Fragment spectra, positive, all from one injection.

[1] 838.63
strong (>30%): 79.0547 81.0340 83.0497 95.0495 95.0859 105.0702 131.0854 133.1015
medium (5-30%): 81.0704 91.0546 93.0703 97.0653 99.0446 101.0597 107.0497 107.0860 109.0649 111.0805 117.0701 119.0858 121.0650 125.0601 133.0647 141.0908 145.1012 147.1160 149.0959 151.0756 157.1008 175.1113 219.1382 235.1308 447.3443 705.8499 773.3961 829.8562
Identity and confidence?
By mass alone: 157.1008 C12H13+, 145.1012 C11H13+, 133.1015 C10H13+, 131.0854 C10H11+, 125.0601 C7H9O2+, 121.0650 C8H9O+, 119.0858 C9H11+, 117.0701 C9H9+, 111.0805 C7H11O+, 109.0649 C7H9O+, 107.0860 C8H11+, 107.0497 C7H7O+, 105.0702 C8H9+, 101.0597 C5H9O2+, 99.0446 C5H7O2+, 97.0653 C6H9O+, 95.0859 C7H11+, 95.0495 C6H7O+, 93.0703 C7H9+, 91.0546 C7H7+, 83.0497 C5H7O+, 81.0704 C6H9+, 81.0340 C5H5O+, 79.0547 C6H7+. Often a marker: 91.0546 (benzyl or tropylium); isomers are possible. tR 4.6 min.

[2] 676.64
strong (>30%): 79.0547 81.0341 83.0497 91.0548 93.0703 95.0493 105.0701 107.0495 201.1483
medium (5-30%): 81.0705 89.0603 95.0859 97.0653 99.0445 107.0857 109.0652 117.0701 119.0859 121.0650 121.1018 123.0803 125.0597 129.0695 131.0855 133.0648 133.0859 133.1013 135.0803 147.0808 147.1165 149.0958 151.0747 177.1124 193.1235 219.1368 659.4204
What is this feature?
By mass alone: 147.1165 C11H15+, 133.1013 C10H13+, 133.0859 C6H13O3+, 131.0855 C10H11+, 129.0695 C10H9+, 125.0597 C7H9O2+, 121.1018 C9H13+, 121.0650 C8H9O+, 119.0859 C9H11+, 117.0701 C9H9+, 109.0652 C7H9O+, 107.0857 C8H11+, 107.0495 C7H7O+, 105.0701 C8H9+, 99.0445 C5H7O2+, 97.0653 C6H9O+, 95.0859 C7H11+, 95.0493 C6H7O+, 93.0703 C7H9+, 91.0548 C7H7+, 89.0603 C4H9O2+, 83.0497 C5H7O+, 81.0705 C6H9+, 81.0341 C5H5O+, 79.0547 C6H7+. Often a marker: 133.0859 (polyethylene glycol unit), 91.0548 (benzyl or tropylium), 89.0603 (polyethylene glycol unit); isomers are possible. tR 4.6 min.

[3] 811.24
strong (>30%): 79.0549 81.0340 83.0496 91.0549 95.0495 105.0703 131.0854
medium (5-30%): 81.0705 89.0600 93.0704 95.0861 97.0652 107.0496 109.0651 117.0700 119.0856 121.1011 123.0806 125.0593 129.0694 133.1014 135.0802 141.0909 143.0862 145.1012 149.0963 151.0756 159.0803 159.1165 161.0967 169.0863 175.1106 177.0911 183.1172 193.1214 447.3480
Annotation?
By mass alone: 159.1165 C12H15+, 149.0963 C10H13O+, 145.1012 C11H13+, 143.0862 C11H11+, 141.0909 C8H13O2+, 133.1014 C10H13+, 131.0854 C10H11+, 129.0694 C10H9+, 123.0806 C8H11O+, 121.1011 C9H13+, 119.0856 C9H11+, 117.0700 C9H9+, 109.0651 C7H9O+, 107.0496 C7H7O+, 105.0703 C8H9+, 97.0652 C6H9O+, 95.0861 C7H11+, 95.0495 C6H7O+, 93.0704 C7H9+, 91.0549 C7H7+, 89.0600 C4H9O2+, 83.0496 C5H7O+, 81.0705 C6H9+, 81.0340 C5H5O+, 79.0549 C6H7+. Often a marker: 91.0549 (benzyl or tropylium); isomers are possible. tR 4.5 min.

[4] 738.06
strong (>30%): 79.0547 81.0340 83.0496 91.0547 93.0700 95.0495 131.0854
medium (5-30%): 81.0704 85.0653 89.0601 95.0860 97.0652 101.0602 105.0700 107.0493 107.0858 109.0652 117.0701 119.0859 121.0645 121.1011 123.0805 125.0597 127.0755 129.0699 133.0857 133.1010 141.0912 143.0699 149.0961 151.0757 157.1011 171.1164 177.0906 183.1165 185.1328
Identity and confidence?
By mass alone: 171.1164 C13H15+, 157.1011 C12H13+, 149.0961 C10H13O+, 141.0912 C8H13O2+, 133.1010 C10H13+, 131.0854 C10H11+, 129.0699 C10H9+, 127.0755 C7H11O2+, 125.0597 C7H9O2+, 123.0805 C8H11O+, 121.1011 C9H13+, 119.0859 C9H11+, 117.0701 C9H9+, 109.0652 C7H9O+, 107.0858 C8H11+, 107.0493 C7H7O+, 105.0700 C8H9+, 101.0602 C5H9O2+, 97.0652 C6H9O+, 95.0860 C7H11+, 95.0495 C6H7O+, 93.0700 C7H9+, 91.0547 C7H7+, 89.0601 C4H9O2+, 85.0653 C5H9O+, 83.0496 C5H7O+, 81.0704 C6H9+, 81.0340 C5H5O+, 79.0547 C6H7+. Often a marker: 91.0547 (benzyl or tropylium), 89.0601 (polyethylene glycol unit); isomers are possible. tR 4.5 min.

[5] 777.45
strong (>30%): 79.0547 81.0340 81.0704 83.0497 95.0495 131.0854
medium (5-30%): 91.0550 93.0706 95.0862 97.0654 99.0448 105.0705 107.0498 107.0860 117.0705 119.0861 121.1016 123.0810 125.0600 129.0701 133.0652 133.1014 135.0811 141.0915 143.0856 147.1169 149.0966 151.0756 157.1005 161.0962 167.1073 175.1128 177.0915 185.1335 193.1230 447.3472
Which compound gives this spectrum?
By mass alone: 167.1073 C10H15O2+, 157.1005 C12H13+, 149.0966 C10H13O+, 147.1169 C11H15+, 143.0856 C11H11+, 141.0915 C8H13O2+, 135.0811 C9H11O+, 133.1014 C10H13+, 131.0854 C10H11+, 129.0701 C10H9+, 125.0600 C7H9O2+, 123.0810 C8H11O+, 121.1016 C9H13+, 119.0861 C9H11+, 117.0705 C9H9+, 107.0860 C8H11+, 107.0498 C7H7O+, 105.0705 C8H9+, 99.0448 C5H7O2+, 97.0654 C6H9O+, 95.0862 C7H11+, 95.0495 C6H7O+, 93.0706 C7H9+, 91.0550 C7H7+, 83.0497 C5H7O+, 81.0704 C6H9+, 81.0340 C5H5O+, 79.0547 C6H7+. Often a marker: 91.0550 (benzyl or tropylium); isomers are possible. tR 4.5 min.

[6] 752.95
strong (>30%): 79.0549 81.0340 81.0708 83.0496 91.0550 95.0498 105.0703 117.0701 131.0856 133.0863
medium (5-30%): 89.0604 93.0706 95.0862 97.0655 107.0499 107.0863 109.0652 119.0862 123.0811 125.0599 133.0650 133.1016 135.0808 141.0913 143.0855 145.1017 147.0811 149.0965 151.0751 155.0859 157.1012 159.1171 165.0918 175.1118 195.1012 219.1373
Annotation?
By mass alone: 165.0918 C10H13O2+, 159.1171 C12H15+, 157.1012 C12H13+, 155.0859 C12H11+, 149.0965 C10H13O+, 145.1017 C11H13+, 143.0855 C11H11+, 141.0913 C8H13O2+, 135.0808 C9H11O+, 133.1016 C10H13+, 133.0863 C6H13O3+, 131.0856 C10H11+, 125.0599 C7H9O2+, 123.0811 C8H11O+, 119.0862 C9H11+, 117.0701 C9H9+, 109.0652 C7H9O+, 107.0863 C8H11+, 107.0499 C7H7O+, 105.0703 C8H9+, 97.0655 C6H9O+, 95.0862 C7H11+, 95.0498 C6H7O+, 93.0706 C7H9+, 91.0550 C7H7+, 89.0604 C4H9O2+, 83.0496 C5H7O+, 81.0340 C5H5O+, 79.0549 C6H7+. Often a marker: 133.0863 (polyethylene glycol unit), 91.0550 (benzyl or tropylium), 89.0604 (polyethylene glycol unit); isomers are possible. tR 4.5 min.

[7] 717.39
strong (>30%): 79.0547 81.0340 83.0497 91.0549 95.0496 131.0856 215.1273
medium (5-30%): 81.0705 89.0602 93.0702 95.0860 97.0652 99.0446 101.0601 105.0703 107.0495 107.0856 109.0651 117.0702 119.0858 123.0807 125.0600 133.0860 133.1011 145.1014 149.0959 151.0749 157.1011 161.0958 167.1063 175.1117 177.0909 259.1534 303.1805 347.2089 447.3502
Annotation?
By mass alone: 157.1011 C12H13+, 145.1014 C11H13+, 133.1011 C10H13+, 133.0860 C6H13O3+, 131.0856 C10H11+, 125.0600 C7H9O2+, 123.0807 C8H11O+, 119.0858 C9H11+, 117.0702 C9H9+, 109.0651 C7H9O+, 107.0856 C8H11+, 107.0495 C7H7O+, 105.0703 C8H9+, 101.0601 C5H9O2+, 99.0446 C5H7O2+, 97.0652 C6H9O+, 95.0860 C7H11+, 95.0496 C6H7O+, 93.0702 C7H9+, 91.0549 C7H7+, 89.0602 C4H9O2+, 83.0497 C5H7O+, 81.0705 C6H9+, 81.0340 C5H5O+, 79.0547 C6H7+. Often a marker: 133.0860 (polyethylene glycol unit), 91.0549 (benzyl or tropylium), 89.0602 (polyethylene glycol unit); isomers are possible. tR 4.5 min.

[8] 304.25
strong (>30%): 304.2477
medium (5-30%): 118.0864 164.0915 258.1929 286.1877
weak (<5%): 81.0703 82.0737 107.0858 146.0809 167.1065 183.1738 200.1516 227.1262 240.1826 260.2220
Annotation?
By mass alone: 146.0809 C6H12NO3+, 118.0864 C5H12NO2+, 81.0703 C6H9+. tR 4.5 min.

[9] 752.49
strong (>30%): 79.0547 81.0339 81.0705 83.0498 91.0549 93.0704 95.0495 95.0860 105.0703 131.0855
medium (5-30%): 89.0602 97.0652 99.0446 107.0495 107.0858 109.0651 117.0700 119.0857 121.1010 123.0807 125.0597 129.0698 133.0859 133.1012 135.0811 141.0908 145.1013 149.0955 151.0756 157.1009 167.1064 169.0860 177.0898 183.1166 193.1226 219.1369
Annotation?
By mass alone: 157.1009 C12H13+, 145.1013 C11H13+, 135.0811 C9H11O+, 133.1012 C10H13+, 133.0859 C6H13O3+, 131.0855 C10H11+, 129.0698 C10H9+, 125.0597 C7H9O2+, 123.0807 C8H11O+, 121.1010 C9H13+, 119.0857 C9H11+, 117.0700 C9H9+, 109.0651 C7H9O+, 107.0858 C8H11+, 107.0495 C7H7O+, 105.0703 C8H9+, 99.0446 C5H7O2+, 97.0652 C6H9O+, 95.0860 C7H11+, 95.0495 C6H7O+, 93.0704 C7H9+, 91.0549 C7H7+, 89.0602 C4H9O2+, 83.0498 C5H7O+, 81.0705 C6H9+, 81.0339 C5H5O+, 79.0547 C6H7+. Often a marker: 133.0859 (polyethylene glycol unit), 91.0549 (benzyl or tropylium), 89.0602 (polyethylene glycol unit); isomers are possible. tR 4.5 min.

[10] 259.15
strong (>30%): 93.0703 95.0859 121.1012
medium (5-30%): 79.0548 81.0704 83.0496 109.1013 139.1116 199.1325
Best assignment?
By mass alone: 121.1012 C9H13+, 109.1013 C8H13+, 95.0859 C7H11+, 93.0703 C7H9+, 81.0704 C6H9+, 79.0548 C6H7+. tR 4.5 min.

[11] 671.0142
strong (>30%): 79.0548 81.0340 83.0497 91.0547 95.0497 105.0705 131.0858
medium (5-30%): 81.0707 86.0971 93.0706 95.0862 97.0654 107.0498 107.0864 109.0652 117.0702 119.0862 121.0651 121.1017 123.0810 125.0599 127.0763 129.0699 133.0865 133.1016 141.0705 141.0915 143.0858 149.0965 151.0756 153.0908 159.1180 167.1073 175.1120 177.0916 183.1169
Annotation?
By mass alone: 167.1073 C10H15O2+, 149.0965 C10H13O+, 143.0858 C11H11+, 141.0915 C8H13O2+, 141.0705 C11H9+, 133.1016 C10H13+, 133.0865 C6H13O3+, 131.0858 C10H11+, 129.0699 C10H9+, 125.0599 C7H9O2+, 123.0810 C8H11O+, 121.1017 C9H13+, 121.0651 C8H9O+, 119.0862 C9H11+, 117.0702 C9H9+, 109.0652 C7H9O+, 107.0498 C7H7O+, 105.0705 C8H9+, 97.0654 C6H9O+, 95.0862 C7H11+, 95.0497 C6H7O+, 93.0706 C7H9+, 91.0547 C7H7+, 86.0971 C5H12N+, 83.0497 C5H7O+, 81.0707 C6H9+, 81.0340 C5H5O+, 79.0548 C6H7+. Often a marker: 91.0547 (benzyl or tropylium); isomers are possible. tR 4.6 min.

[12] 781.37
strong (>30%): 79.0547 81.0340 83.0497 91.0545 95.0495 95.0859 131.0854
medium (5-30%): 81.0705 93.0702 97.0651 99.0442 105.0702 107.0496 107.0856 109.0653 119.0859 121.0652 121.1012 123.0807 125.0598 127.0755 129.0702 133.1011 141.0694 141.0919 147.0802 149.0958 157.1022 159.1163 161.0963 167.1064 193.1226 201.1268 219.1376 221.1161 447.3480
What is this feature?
By mass alone: 159.1163 C12H15+, 141.0694 C11H9+, 133.1011 C10H13+, 131.0854 C10H11+, 129.0702 C10H9+, 127.0755 C7H11O2+, 125.0598 C7H9O2+, 123.0807 C8H11O+, 121.1012 C9H13+, 121.0652 C8H9O+, 119.0859 C9H11+, 109.0653 C7H9O+, 107.0856 C8H11+, 107.0496 C7H7O+, 105.0702 C8H9+, 99.0442 C5H7O2+, 97.0651 C6H9O+, 95.0859 C7H11+, 95.0495 C6H7O+, 93.0702 C7H9+, 91.0545 C7H7+, 83.0497 C5H7O+, 81.0705 C6H9+, 81.0340 C5H5O+, 79.0547 C6H7+. Often a marker: 91.0545 (benzyl or tropylium); isomers are possible. tR 4.5 min.

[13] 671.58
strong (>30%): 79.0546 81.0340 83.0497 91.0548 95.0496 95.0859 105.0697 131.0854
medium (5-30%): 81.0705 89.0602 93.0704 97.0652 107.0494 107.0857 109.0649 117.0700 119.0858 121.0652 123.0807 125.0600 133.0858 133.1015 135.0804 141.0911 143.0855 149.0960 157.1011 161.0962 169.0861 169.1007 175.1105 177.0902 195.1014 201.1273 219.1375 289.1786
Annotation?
By mass alone: 169.1007 C13H13+, 157.1011 C12H13+, 149.0960 C10H13O+, 143.0855 C11H11+, 141.0911 C8H13O2+, 135.0804 C9H11O+, 133.1015 C10H13+, 133.0858 C6H13O3+, 131.0854 C10H11+, 125.0600 C7H9O2+, 123.0807 C8H11O+, 121.0652 C8H9O+, 119.0858 C9H11+, 117.0700 C9H9+, 109.0649 C7H9O+, 107.0857 C8H11+, 107.0494 C7H7O+, 105.0697 C8H9+, 97.0652 C6H9O+, 95.0859 C7H11+, 95.0496 C6H7O+, 93.0704 C7H9+, 91.0548 C7H7+, 89.0602 C4H9O2+, 83.0497 C5H7O+, 81.0705 C6H9+, 81.0340 C5H5O+, 79.0546 C6H7+. Often a marker: 91.0548 (benzyl or tropylium), 89.0602 (polyethylene glycol unit); isomers are possible. tR 4.4 min.

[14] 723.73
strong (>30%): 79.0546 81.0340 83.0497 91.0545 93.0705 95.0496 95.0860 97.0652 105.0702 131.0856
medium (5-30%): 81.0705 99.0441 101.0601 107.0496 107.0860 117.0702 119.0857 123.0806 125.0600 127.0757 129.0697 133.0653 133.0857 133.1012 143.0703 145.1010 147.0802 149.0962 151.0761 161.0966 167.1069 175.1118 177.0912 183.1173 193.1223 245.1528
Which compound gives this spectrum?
By mass alone: 151.0761 C9H11O2+, 149.0962 C10H13O+, 145.1010 C11H13+, 143.0703 C7H11O3+, 133.1012 C10H13+, 131.0856 C10H11+, 129.0697 C10H9+, 127.0757 C7H11O2+, 125.0600 C7H9O2+, 123.0806 C8H11O+, 119.0857 C9H11+, 117.0702 C9H9+, 107.0860 C8H11+, 107.0496 C7H7O+, 105.0702 C8H9+, 101.0601 C5H9O2+, 99.0441 C5H7O2+, 97.0652 C6H9O+, 95.0860 C7H11+, 95.0496 C6H7O+, 93.0705 C7H9+, 91.0545 C7H7+, 83.0497 C5H7O+, 81.0705 C6H9+, 81.0340 C5H5O+, 79.0546 C6H7+. Often a marker: 91.0545 (benzyl or tropylium); isomers are possible. tR 4.5 min.

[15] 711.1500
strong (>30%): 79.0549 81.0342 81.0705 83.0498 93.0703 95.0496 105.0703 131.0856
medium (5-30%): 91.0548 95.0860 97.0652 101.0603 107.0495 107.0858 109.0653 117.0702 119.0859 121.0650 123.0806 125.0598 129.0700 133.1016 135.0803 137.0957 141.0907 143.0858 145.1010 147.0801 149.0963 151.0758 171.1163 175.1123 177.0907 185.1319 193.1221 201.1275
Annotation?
By mass alone: 171.1163 C13H15+, 151.0758 C9H11O2+, 149.0963 C10H13O+, 145.1010 C11H13+, 143.0858 C11H11+, 133.1016 C10H13+, 131.0856 C10H11+, 129.0700 C10H9+, 125.0598 C7H9O2+, 123.0806 C8H11O+, 121.0650 C8H9O+, 119.0859 C9H11+, 117.0702 C9H9+, 109.0653 C7H9O+, 107.0858 C8H11+, 107.0495 C7H7O+, 105.0703 C8H9+, 101.0603 C5H9O2+, 97.0652 C6H9O+, 95.0860 C7H11+, 95.0496 C6H7O+, 93.0703 C7H9+, 91.0548 C7H7+, 83.0498 C5H7O+, 81.0705 C6H9+, 81.0342 C5H5O+, 79.0549 C6H7+. Often a marker: 91.0548 (benzyl or tropylium); isomers are possible. tR 4.5 min.

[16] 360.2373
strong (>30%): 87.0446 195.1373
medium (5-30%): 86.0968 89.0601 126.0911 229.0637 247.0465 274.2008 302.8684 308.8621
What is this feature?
By mass alone: 89.0601 C4H9O2+, 87.0446 C4H7O2+, 86.0968 C5H12N+. Often a marker: 86.0968 (leucine or isoleucine immonium); isomers are possible. tR 4.5 min.

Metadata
Species: Homo sapiens
Acquired on: Q Exactive
Study design: Fecal samples from participants of a citizen-science gut microbiome project (American Gut and UK gut) were analysed by mass spectrometry.
Sample metadata: method: Q Exactive; material: feces
Dataset: AMG SeedGrant
